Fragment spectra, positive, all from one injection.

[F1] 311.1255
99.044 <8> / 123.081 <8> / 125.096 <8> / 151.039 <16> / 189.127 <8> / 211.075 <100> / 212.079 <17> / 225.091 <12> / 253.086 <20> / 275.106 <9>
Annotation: By mass alone: 99.044 C5H7O2+. It comes off at 2.2 min.

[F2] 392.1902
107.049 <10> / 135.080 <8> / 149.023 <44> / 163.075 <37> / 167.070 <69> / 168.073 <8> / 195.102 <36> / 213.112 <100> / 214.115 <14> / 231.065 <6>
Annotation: Tentatively Dihydrosyringin, COc1cc(CCCO)cc(OC)c1OC1OC(CO)C(O)C(O)C1O or a related isomer (C17H26O9, [M+NH4]+). Class: Organooxygen compounds. It comes off at 1.8 min.
Peaks:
  m/z 107.049 C7H7O+
  m/z 149.023 C8H5O3+
  m/z 163.075 C10H11O2+
  m/z 167.070 C9H11O3+
  m/z 195.102 C11H15O3+
  m/z 213.112 C11H17O4+
Chance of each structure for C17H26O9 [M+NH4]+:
  0.62 Dihydrosyringin, COc1cc(CCCO)cc(OC)c1OC1OC(CO)C(O)C(O)C1O
  0.38 not listed

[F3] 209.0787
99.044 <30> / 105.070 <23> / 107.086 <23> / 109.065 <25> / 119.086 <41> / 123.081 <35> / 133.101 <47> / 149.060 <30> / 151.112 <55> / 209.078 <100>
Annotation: Likely formula C9H14O4 ([M+Na]+, ion C9H14NaO4+). This ion alone may not settle the call. It comes off at 2.1 min.
Peaks:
  m/z 99.044 C5H7O2+
  m/z 105.070 C8H9+
  m/z 107.086 C8H11+
  m/z 109.065 C7H9O+
  m/z 149.060 C9H9O2+
  m/z 209.078 C9H14NaO4+ precursor

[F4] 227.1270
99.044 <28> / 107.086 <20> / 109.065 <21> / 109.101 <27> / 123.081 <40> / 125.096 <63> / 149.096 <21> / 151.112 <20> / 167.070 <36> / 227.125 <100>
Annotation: Ranked ion formulas (unconfirmed): C12H19O4+ (87% of fragment height). Under C12H19O4+: assigned ions: 167.070 C9H11O3+, 151.112 C10H15O+, 109.101 C8H13+, 109.065 C7H9O+, 107.086 C8H11+, 99.044 C5H7O2+. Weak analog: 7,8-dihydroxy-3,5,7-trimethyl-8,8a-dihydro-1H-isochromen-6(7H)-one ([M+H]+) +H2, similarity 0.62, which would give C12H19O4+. It comes off at 1.7 min.

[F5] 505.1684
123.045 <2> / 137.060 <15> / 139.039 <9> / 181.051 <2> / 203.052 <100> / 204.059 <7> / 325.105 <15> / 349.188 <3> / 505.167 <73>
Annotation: Tentatively Hovetrichoside A, COc1cc(C(CO)C(OC2OC(CO)C(O)C(O)C2O)c2ccc(O)c(OC)c2)ccc1O or a related isomer (C23H30O11, [M+Na]+). Class: Stilbenes. It comes off at 1.7 min.
Peaks:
  m/z 137.060 C8H9O2+
  m/z 139.039 C7H7O3+
  m/z 203.052 C6H12NaO6+
  m/z 325.105 C17H18NaO5+
  m/z 505.167 C23H30NaO11+ precursor
Chance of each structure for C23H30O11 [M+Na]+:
  0.62 Hovetrichoside A, COc1cc(C(CO)C(OC2OC(CO)C(O)C(O)C2O)c2ccc(O)c(OC)c2)ccc1O
  0.38 not listed

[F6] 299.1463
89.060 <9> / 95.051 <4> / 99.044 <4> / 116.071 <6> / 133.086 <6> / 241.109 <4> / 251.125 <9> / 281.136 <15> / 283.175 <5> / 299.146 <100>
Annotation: Mass differences fit H2O to 281.136. By mass alone: 116.071 C5H10NO2+, 99.044 C5H7O2+, 89.060 C4H9O2+. Commonly read as 89.060 (polyethylene glycol unit), though other structures fit. It comes off at 1.7 min.

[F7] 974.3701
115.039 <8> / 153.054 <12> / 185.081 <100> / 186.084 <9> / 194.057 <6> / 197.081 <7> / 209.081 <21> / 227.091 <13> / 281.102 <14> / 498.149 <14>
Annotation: Tentative composition C40H64NO26+. It comes off at 1.9 min.
Peaks:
  m/z 115.039 C5H7O3+
  m/z 153.054 C8H9O3+
  m/z 185.081 C9H13O4+
  m/z 197.081 C10H13O4+
  m/z 209.081 C11H13O4+
  m/z 227.091 C11H15O5+
  m/z 281.102 C14H17O6+
  m/z 498.149 C36H20NO2+

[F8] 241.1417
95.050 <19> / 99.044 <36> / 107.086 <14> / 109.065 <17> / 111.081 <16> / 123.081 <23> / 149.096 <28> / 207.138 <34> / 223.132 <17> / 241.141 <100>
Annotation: Mass differences fit H2O to 223.132. By mass alone: 111.081 C7H11O+, 107.086 C8H11+. It comes off at 2.0 min.

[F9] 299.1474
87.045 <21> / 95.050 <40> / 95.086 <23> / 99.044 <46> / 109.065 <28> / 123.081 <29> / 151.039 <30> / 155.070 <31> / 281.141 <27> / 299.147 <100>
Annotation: Tentative composition C14H20N4NaO2+. This ion alone may not settle the call. It comes off at 2.0 min.

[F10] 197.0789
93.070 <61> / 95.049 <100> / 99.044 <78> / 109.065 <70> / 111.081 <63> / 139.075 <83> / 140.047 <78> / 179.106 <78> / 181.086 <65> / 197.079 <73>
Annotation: Tentative composition C8H14NaO4+. This scan alone may not settle the call. It comes off at 1.7 min.
Peaks:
  m/z 93.070 C7H9+
  m/z 95.049 C6H7O+
  m/z 99.044 C5H7O2+
  m/z 109.065 C7H9O+
  m/z 111.081 C7H11O+
  m/z 139.075 C8H11O2+
  m/z 197.079 C8H14NaO4+ precursor

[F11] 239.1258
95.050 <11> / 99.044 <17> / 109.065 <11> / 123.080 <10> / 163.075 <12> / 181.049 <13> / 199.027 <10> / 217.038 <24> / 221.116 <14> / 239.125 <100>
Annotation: Tentative composition C11H20NaO4+. This scan alone may not settle the call. It comes off at 1.8 min.
Peaks:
  m/z 95.050 C6H7O+
  m/z 99.044 C5H7O2+
  m/z 109.065 C7H9O+
  m/z 239.125 C11H20NaO4+ precursor

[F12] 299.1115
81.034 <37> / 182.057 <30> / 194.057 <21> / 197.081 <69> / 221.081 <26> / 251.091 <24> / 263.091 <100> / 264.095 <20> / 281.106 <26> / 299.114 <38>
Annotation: Tentative composition C14H19O7+. This scan alone may not settle the call. It comes off at 1.8 min.
Peaks:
  m/z 81.034 C5H5O+
  m/z 182.057 C9H10O4+•
  m/z 194.057 C10H10O4+•
  m/z 197.081 C10H13O4+
  m/z 221.081 C12H13O4+
  m/z 251.091 C13H15O5+
  m/z 263.091 C14H15O5+
  m/z 299.114 C14H19O7+ precursor

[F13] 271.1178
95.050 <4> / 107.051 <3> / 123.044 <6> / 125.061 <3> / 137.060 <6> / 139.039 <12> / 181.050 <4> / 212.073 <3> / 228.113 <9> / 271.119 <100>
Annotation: Mass differences fit HNCO to 228.113, C6H10O4 to 125.061. By mass alone: 123.044 C7H7O2+, 95.050 C6H7O+. It comes off at 1.6 min.

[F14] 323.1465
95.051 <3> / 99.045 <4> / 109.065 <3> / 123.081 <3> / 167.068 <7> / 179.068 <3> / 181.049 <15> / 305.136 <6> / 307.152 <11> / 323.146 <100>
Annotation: Mass differences fit H2O to 305.136. By mass alone: 109.065 C7H9O+, 99.045 C5H7O2+. Ranked ion formulas (unconfirmed): C15H24NaO6+ (53% of fragment height). It comes off at 2.1 min.

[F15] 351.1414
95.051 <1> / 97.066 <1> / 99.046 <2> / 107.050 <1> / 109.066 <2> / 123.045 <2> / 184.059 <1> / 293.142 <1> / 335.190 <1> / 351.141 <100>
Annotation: Tentative composition C16H24NaO7+. This scan alone may not settle the call. It comes off at 2.2 min.

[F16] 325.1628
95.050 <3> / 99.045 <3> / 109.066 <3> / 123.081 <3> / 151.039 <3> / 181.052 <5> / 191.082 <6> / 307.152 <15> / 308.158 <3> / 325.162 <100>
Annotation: Tentative composition C15H26NaO6+. This scan alone may not settle the call. It comes off at 2.1 min.

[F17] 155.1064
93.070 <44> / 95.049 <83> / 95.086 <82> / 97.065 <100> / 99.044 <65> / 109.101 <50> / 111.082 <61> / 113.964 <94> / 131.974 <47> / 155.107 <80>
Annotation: Likely formula C9H14O2 ([M+H]+, ion C9H15O2+). It comes off at 1.6 min.
Peaks:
  m/z 93.070 C7H9+
  m/z 95.049 C6H7O+
  m/z 95.086 C7H11+
  m/z 97.065 C6H9O+
  m/z 99.044 C5H7O2+
  m/z 109.101 C8H13+
  m/z 155.107 C9H15O2+ precursor

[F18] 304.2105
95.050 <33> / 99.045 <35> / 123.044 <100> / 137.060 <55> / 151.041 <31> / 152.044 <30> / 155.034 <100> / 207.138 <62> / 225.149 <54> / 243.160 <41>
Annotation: Tentative composition C15H30NO5+. This scan alone may not settle the call. It comes off at 1.9 min.

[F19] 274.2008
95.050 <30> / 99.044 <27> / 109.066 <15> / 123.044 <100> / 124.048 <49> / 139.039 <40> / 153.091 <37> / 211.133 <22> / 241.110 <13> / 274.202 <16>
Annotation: Tentative composition C14H28NO4+. This scan alone may not settle the call. It comes off at 1.8 min.
Peaks:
  m/z 95.050 C6H7O+
  m/z 99.044 C5H7O2+
  m/z 123.044 C7H7O2+
  m/z 139.039 C7H7O3+
  m/z 211.133 C12H19O3+
  m/z 274.202 C14H28NO4+ precursor

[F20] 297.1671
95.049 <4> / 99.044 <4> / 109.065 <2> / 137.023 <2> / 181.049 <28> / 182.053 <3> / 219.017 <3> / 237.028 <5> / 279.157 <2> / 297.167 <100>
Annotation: Tentative composition C14H26NaO5+. It comes off at 2.2 min.

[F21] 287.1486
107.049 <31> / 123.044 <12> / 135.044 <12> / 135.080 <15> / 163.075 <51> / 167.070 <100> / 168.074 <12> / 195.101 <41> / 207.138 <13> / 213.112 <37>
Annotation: Likely formula C14H22O6 ([M+H]+, ion C14H23O6+). It comes off at 2.1 min.
Peaks:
  m/z 107.049 C7H7O+
  m/z 123.044 C7H7O2+
  m/z 135.044 C8H7O2+
  m/z 167.070 C9H11O3+
  m/z 195.101 C11H15O3+
  m/z 207.138 C13H19O2+
  m/z 213.112 C11H17O4+
Chance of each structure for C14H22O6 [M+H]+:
  0.14 COc1cc(CCCO)cc(OC)c1OC(CO)CO
  0.86 not listed

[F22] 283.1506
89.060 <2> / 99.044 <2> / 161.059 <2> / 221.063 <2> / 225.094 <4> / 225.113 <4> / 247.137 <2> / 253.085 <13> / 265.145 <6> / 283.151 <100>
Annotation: Tentative composition C13H24NaO5+. This scan alone may not settle the call. It comes off at 1.7 min.

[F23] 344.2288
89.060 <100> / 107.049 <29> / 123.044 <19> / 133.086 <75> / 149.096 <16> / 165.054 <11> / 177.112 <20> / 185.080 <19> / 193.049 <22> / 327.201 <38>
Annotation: [M+NH4]+ of C14H30O8; best candidate, uncertain: heptaethylene glycol, OCCOCCOCCOCCOCCOCCOCCO. It comes off at 1.9 min.
Peaks:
  m/z 89.060 C4H9O2+
  m/z 107.049 C7H7O+
  m/z 123.044 C7H7O2+
  m/z 165.054 C9H9O3+
  m/z 177.112 C8H17O4+
  m/z 185.080 C9H13O4+
  m/z 327.201 C14H31O8+
Chance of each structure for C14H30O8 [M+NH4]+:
  0.65 heptaethylene glycol, OCCOCCOCCOCCOCCOCCOCCO
  0.35 not listed

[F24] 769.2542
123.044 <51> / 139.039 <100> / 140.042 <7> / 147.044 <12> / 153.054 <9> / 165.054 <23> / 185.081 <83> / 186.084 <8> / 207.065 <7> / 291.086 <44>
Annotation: Tentative composition C35H45O19+. It comes off at 1.8 min.
Peaks:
  m/z 123.044 C7H7O2+
  m/z 139.039 C7H7O3+
  m/z 147.044 C9H7O2+
  m/z 153.054 C8H9O3+
  m/z 165.054 C9H9O3+
  m/z 185.081 C9H13O4+
  m/z 207.065 C11H11O4+
  m/z 291.086 C15H15O6+

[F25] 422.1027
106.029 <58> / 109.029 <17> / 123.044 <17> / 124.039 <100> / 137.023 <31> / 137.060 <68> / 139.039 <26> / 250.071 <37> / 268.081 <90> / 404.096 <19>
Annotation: By mass alone: 139.039 C7H7O3+, 124.039 C6H6NO2+, 123.044 C7H7O2+, 109.029 C6H5O2+. Ranked ion formulas (unconfirmed): C18H20N3O7S+ (95% of fragment height). It comes off at 2.2 min.

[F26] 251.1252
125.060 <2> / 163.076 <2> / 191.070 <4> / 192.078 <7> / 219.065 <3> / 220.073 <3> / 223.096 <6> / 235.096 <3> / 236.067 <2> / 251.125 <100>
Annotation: Likely formula C12H20O4 ([M+Na]+, ion C12H20NaO4+). It comes off at 1.8 min.

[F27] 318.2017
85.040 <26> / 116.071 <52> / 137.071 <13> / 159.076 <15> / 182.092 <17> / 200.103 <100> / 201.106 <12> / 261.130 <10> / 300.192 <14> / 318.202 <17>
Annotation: Tentative composition C14H28N3O5+. It comes off at 1.7 min.
Peaks:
  m/z 85.040 C3H5N2O+
  m/z 116.071 C5H10NO2+
  m/z 137.071 C7H9N2O+
  m/z 159.076 C6H11N2O3+
  m/z 200.103 C8H14N3O3+
  m/z 300.192 C14H26N3O4+
  m/z 318.202 C14H28N3O5+ precursor

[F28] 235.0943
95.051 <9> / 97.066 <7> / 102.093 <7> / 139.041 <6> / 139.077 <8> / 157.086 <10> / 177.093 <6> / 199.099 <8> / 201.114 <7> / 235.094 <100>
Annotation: The ion is C11H16NaO4+. This scan alone may not settle the call. It comes off at 1.7 min.

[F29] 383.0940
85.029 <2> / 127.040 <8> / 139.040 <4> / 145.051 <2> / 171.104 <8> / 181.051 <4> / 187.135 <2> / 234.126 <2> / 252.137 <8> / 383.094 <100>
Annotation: The ion is C15H20NaO10+. This scan alone may not settle the call. It comes off at 1.6 min.

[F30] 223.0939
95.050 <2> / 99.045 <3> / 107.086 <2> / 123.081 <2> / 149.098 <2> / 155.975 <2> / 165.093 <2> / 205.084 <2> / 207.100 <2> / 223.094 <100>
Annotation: Tentative composition C10H16NaO4+. It comes off at 1.6 min.

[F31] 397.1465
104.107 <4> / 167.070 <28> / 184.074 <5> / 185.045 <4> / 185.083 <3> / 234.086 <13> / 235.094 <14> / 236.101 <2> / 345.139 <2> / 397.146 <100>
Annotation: Likely formula C17H26O9 ([M+Na]+, ion C17H26NaO9+). It comes off at 1.8 min.
Peaks:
  m/z 167.070 C9H11O3+
  m/z 184.074 C9H12O4+•
  m/z 185.045 C8H9O5+
  m/z 234.086 C11H15NaO4+•
  m/z 235.094 C11H16NaO4+
  m/z 397.146 C17H26NaO9+ precursor
Chance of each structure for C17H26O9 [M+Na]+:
  0.25 Dihydrosyringin, COc1cc(CCCO)cc(OC)c1OC1OC(CO)C(O)C(O)C1O
  0.75 not listed

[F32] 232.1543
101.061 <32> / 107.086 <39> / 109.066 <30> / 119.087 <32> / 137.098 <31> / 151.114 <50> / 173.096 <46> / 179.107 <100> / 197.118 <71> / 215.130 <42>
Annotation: The ion is C11H22NO4+. This scan alone may not settle the call. It comes off at 2.1 min.

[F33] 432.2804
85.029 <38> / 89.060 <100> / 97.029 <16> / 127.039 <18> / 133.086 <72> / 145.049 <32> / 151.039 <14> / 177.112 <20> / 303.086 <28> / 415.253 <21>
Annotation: [M+NH4]+ of C18H38O10; best candidate, uncertain: Nonaethylene glycol, OCCOCCOCCOCCOCCOCCOCCOCCOCCO. Class: Organooxygen compounds. It comes off at 2.2 min.
Peaks:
  m/z 85.029 C4H5O2+
  m/z 89.060 C4H9O2+
  m/z 97.029 C5H5O2+
  m/z 127.039 C6H7O3+
  m/z 145.049 C6H9O4+
  m/z 151.039 C8H7O3+
  m/z 177.112 C8H17O4+
  m/z 415.253 C18H39O10+
Chance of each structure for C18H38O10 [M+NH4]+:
  0.69 Nonaethylene glycol, OCCOCCOCCOCCOCCOCCOCCOCCOCCO
  0.31 not listed

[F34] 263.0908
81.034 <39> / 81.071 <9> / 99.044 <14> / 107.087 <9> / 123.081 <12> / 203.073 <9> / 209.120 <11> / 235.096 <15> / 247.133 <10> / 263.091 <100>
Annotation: Tentative composition C14H15O5+. This scan alone may not settle the call. It comes off at 1.9 min.

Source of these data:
Listed for the study as a whole: Homo sapiens, environmental samples
Acquired on: Orbitrap (Q-Exactive)
Study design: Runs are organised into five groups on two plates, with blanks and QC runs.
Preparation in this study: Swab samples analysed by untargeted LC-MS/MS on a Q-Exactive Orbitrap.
This injection: material: swab
